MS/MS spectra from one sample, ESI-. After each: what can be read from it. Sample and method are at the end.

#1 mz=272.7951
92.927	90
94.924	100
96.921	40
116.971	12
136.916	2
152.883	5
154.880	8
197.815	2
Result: Likely inorganic or metal-containing ion. RT = 0.3 min CE 32.5.

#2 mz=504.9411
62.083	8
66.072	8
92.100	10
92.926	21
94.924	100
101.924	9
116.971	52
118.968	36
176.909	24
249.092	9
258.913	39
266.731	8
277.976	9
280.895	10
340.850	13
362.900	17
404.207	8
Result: Likely inorganic or metal-containing ion. The spectrum may be mixed. RT = 0.3 min CE 32.5.

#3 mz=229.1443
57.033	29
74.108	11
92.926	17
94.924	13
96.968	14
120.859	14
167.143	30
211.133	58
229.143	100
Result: Tentatively Dodecanedioic acid, O=C(O)CCCCCCCCCCC(=O)O or a related isomer (C12H22O4, [M-H]-). RT = 0.3 min CE 32.5.

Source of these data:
Species: Homo sapiens
Instrument: Thermo Q Exactive Orbitrap
Preparation in this study: 10 million reticulocytes extracted in cold MeOH:MeCN:H2O (5:3:2); UHPLC-MS on Thermo Q Exactive, positive and negative polarity, metabolomics and lipidomics; LipidSearch for lipids.
Material: cultured CD34+-derived reticulocytes
Method: lipidomics, negative mode
Extract: MeOH:MeCN:H2O (5:3:2)
Dataset: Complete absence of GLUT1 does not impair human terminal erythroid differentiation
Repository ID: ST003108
